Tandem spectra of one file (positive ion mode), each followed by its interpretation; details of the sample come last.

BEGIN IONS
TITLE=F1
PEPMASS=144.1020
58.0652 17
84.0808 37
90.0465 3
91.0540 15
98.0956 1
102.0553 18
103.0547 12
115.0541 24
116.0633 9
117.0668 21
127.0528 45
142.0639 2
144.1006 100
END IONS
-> Ion formula probably C7H14NO2+. Eluted at 19.1 min.

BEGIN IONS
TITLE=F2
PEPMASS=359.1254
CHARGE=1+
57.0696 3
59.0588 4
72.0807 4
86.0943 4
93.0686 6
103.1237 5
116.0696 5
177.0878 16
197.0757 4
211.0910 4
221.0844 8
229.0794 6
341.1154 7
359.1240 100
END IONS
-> Mass differences fit H2O to 341.1154. Low-mass fragments fit 116.0696 C5H10NO2+, 103.1237 C5H15N2+, 72.0807 C4H10N+, 57.0696 C4H9+. Ranked ion formulas (unconfirmed): C15H23N2O6S+ 0.10; C16H16FN6O3+ 0.09. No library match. Eluted at 19.2 min.

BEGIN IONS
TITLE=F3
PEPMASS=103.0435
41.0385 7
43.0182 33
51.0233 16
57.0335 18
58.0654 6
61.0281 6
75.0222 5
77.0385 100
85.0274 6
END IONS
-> Low-mass fragments fit 58.0654 C3H8N+, 41.0385 C3H5+. No formula scored well. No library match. Eluted at 19.5 min.

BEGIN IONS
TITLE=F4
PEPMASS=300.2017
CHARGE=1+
45.0331 42 C2H5O+
84.0443 16
87.0446 17 C4H7O2+
89.0601 100 C4H9O2+ from *CCOCCO
97.0622 8
133.0653 12 C9H9O+ loss of C3H21NO6
133.0865 32 C6H13O3+ from *CCOCCOCCO
155.0694 3
210.1833 6
242.1091 3
283.2813 6
END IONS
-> [M+NH4]+ of C12H26O7, probably Hexaethylene glycol, OCCOCCOCCOCCOCCOCCO. Confidence 0.87. Eluted at 19.6 min.
Candidates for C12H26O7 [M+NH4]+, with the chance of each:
  Hexaethylene glycol, OCCOCCOCCOCCOCCOCCO 0.87
  other 0.13

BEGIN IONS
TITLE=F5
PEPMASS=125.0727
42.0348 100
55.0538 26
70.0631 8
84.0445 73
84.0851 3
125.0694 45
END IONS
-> Low-mass fragments fit 84.0445 C4H6NO+. Possible markers: 84.0445 (glutamate or glutamine fragment). No formula scored well. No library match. Eluted at 19.9 min.

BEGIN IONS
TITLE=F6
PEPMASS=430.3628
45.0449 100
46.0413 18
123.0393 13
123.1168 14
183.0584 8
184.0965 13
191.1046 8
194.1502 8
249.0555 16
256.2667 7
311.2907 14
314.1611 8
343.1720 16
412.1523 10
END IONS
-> Low-mass fragments fit 123.1168 C9H15+. Ranked ion formulas (unconfirmed): C23H48N3O4+ 0.10. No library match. Eluted at 20.3 min.

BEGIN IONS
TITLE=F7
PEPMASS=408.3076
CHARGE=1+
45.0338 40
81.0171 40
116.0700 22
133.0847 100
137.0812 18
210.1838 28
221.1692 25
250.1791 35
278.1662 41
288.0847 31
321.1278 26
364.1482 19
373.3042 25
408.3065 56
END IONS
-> Low-mass fragments fit 116.0700 C5H10NO2+, 45.0338 C2H5O+. No formula scored well. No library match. Eluted at 20.6 min.

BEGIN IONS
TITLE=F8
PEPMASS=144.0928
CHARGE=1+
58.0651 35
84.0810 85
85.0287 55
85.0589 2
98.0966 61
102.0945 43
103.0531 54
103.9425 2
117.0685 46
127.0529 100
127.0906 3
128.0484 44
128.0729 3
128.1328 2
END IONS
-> No formula scored well. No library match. Eluted at 20.7 min.

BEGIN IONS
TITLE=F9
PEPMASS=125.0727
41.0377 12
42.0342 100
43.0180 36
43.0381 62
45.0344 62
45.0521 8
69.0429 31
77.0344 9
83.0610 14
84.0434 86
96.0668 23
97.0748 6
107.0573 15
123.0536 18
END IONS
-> Low-mass fragments fit 83.0610 C4H7N2+, 43.0180 C2H3O+, 42.0342 C2H4N+. No formula scored well. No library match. Eluted at 22.7 min.

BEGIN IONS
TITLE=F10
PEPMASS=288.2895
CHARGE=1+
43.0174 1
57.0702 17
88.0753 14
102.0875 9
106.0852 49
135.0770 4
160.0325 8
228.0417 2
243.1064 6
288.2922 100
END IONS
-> Ranked ion formulas (unconfirmed): C17H38NO2+ 0.69. Assuming C17H38NO2+: fragments: 106.0852 C4H12NO2+, 88.0753 C4H10NO+, 57.0702 C4H9+. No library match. Eluted at 23.0 min.

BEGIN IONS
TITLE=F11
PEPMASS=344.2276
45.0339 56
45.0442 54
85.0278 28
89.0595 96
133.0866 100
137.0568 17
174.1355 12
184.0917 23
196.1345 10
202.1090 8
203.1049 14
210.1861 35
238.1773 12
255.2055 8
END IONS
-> Low-mass fragments fit 133.0866 C6H13O3+, 89.0595 C4H9O2+, 85.0278 C4H5O2+, 45.0339 C2H5O+. Possible markers: 133.0866 (polyethylene glycol unit), 89.0595 (polyethylene glycol unit). No formula scored well. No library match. Eluted at 23.9 min.

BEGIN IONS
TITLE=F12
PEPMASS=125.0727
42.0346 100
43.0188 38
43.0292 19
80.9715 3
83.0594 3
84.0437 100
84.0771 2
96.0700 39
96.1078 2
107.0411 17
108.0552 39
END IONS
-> Low-mass fragments fit 42.0346 C2H4N+. No formula scored well. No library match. Eluted at 24.0 min.

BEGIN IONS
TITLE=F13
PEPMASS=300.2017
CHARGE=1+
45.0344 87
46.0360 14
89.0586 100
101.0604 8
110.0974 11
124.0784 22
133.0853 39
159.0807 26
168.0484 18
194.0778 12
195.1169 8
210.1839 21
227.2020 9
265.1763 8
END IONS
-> Ion formula probably C12H30NO7+. This ion alone may not settle the call. Eluted at 24.6 min.

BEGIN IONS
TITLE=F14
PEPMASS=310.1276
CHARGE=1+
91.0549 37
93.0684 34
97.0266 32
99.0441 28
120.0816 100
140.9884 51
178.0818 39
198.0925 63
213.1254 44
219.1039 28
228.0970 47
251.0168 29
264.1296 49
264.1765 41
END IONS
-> Ion formula probably C15H20NO6+. Eluted at 25.7 min.

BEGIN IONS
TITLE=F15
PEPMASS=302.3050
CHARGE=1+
45.0334 2 C2H5O+
72.0805 11 C4H10N+
73.0843 4
81.0685 1
90.0631 11
106.0856 19 C4H12NO2+ loss of C14H28
123.1168 3 C9H15+ loss of C9H25NO2
143.0822 4
176.0593 2
179.1130 2
183.1051 3
189.1579 2
198.9670 1
302.3060 100 C18H40NO2+ (precursor)
END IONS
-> Composition C18H40NO2+; not identified further. Confidence 0.94. Eluted at 26.1 min.
Candidates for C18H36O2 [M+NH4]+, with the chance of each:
  stearic acid, CCCCCCCCCCCCCCCCCC(=O)O 0.30
  other 0.70

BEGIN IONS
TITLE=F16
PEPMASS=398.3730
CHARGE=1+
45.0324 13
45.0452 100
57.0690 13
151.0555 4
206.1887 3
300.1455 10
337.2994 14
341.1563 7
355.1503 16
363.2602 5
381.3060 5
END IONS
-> Low-mass fragments fit 57.0690 C4H9+. Ranked ion formulas (unconfirmed): C23H48N3O2+ 0.23. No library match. Eluted at 27.1 min.

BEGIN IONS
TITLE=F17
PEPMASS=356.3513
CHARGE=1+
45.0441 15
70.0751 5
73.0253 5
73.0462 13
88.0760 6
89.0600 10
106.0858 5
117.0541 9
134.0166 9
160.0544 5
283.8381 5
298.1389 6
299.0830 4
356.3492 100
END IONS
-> Low-mass fragments fit 117.0541 C5H9O3+, 106.0858 C4H12NO2+, 89.0600 C4H9O2+, 88.0760 C4H10NO+. Possible markers: 89.0600 (polyethylene glycol unit). No formula scored well. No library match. Eluted at 27.6 min.

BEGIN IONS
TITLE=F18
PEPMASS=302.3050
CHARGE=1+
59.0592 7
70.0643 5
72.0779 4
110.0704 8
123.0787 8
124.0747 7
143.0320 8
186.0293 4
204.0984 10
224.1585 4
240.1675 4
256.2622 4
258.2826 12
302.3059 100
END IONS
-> Likely formula C18H39NO2 ([M+H]+, ion C18H40NO2+). Eluted at 29.3 min.

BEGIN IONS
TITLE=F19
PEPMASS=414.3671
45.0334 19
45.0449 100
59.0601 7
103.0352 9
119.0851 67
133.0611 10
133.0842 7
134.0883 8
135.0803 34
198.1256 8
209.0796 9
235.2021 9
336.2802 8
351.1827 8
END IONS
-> Low-mass fragments fit 135.0803 C9H11O+, 119.0851 C9H11+, 59.0601 C2H7N2+, 45.0334 C2H5O+. Ranked ion formulas (unconfirmed): C23H48N3O3+ 0.17. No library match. Eluted at 30.6 min.

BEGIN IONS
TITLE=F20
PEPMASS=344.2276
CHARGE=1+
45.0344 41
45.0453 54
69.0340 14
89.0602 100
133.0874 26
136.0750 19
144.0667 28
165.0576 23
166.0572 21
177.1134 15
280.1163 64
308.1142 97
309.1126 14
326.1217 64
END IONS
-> [M+NH4]+ of C14H30O8; best candidate, uncertain: heptaethylene glycol, OCCOCCOCCOCCOCCOCCOCCO. Some main peaks are unassigned, so the spectrum may be mixed. Eluted at 31.5 min.

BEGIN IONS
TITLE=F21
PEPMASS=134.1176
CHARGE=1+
53.0383 25 C4H5+ loss of C2H11NO2
55.0410 10
58.0663 17
64.9270 50
68.0494 11 C4H6N+ loss of C2H10O2
86.0962 100 C5H12N+ loss of CH4O2
105.9514 11
END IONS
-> Likely formula C6H15NO2 ([M+H]+, ion C6H16NO2+). Confidence 0.88. Eluted at 31.8 min.

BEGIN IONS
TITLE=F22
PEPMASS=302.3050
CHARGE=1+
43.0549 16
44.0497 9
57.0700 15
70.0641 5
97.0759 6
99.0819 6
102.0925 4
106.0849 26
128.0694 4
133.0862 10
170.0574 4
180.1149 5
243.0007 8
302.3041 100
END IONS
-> Likely formula C18H39NO2 ([M+H]+, ion C18H40NO2+). Eluted at 31.9 min.

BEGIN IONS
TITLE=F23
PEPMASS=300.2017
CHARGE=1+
45.0334 23 C2H5O+
45.0445 15
72.0450 14
89.0602 100 C4H9O2+
89.0980 2
98.0930 6
133.0855 24 C6H13O3+ loss of C6H17NO4
164.8731 8
172.1318 11
192.0346 7
210.1793 3
227.2069 2
241.0214 6
265.2156 4
END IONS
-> [M+NH4]+ of C12H26O7; best candidate, uncertain: Hexaethylene glycol, OCCOCCOCCOCCOCCOCCO. This ion alone may not settle the call. Confidence 0.53. Eluted at 32.1 min.

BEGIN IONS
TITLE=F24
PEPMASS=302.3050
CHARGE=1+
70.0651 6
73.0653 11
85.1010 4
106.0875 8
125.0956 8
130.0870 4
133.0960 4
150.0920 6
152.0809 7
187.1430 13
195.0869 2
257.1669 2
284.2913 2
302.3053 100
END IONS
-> Composition C18H40NO2+; not identified further. Eluted at 32.8 min.

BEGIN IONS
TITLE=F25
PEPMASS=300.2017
45.0339 72 C2H5O+
89.0597 100 C4H9O2+ from *CCOCCO
103.9639 3
119.0858 8 C9H11+ loss of C3H19NO7
133.0847 19
143.1581 11
152.0306 10
182.1239 13
195.1204 12
210.1851 41
211.1818 9
240.8896 6
281.0598 4
283.1510 5
END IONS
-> [M+NH4]+ of C12H26O7, probably Hexaethylene glycol, OCCOCCOCCOCCOCCOCCO. This scan alone may not settle the call. Confidence 0.82. Eluted at 34.2 min.
Candidates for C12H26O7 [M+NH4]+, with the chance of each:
  Hexaethylene glycol, OCCOCCOCCOCCOCCOCCO 0.82
  other 0.18

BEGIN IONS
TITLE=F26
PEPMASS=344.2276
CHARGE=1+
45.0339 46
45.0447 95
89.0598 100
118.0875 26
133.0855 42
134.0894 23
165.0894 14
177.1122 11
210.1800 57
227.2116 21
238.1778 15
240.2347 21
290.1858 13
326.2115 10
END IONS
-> Low-mass fragments fit 89.0598 C4H9O2+, 45.0339 C2H5O+. Possible markers: 89.0598 (polyethylene glycol unit). No formula scored well. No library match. Eluted at 35.0 min.

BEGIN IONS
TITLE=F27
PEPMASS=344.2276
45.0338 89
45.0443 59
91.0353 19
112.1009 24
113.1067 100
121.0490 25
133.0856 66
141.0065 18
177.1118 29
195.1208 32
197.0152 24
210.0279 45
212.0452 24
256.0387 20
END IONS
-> Low-mass fragments fit 113.1067 C6H13N2+, 45.0338 C2H5O+. No formula scored well. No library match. Eluted at 36.3 min.

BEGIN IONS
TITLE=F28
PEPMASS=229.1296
60.0802 35 C3H10N+ loss of C6H7N3O3
70.0656 100 C4H8N+ loss of C5H9N3O3
74.0240 47 C2H4NO2+ loss of C7H13N3O
74.0478 5
82.9435 14
96.0456 23
100.9576 25
114.0614 10
116.0700 51 C5H10NO2+ loss of C4H7N3O
124.0900 41
125.0959 23
166.0951 84
174.0936 5
184.1033 4
END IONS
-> Likely formula C9H16N4O3 ([M+H]+, ion C9H17N4O3+). Confidence 0.73. Eluted at 37.3 min.

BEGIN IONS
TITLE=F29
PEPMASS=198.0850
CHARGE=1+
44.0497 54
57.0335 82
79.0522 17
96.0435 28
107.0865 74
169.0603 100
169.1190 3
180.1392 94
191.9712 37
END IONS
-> Ion formula probably C6H13N3NaO3+. This ion alone may not settle the call. Eluted at 37.3 min.

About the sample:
Sample origin: Homo sapiens
Acquired on: 6545 Q-TOF LC/MS
This injection: dose: 10 uL injection
Project: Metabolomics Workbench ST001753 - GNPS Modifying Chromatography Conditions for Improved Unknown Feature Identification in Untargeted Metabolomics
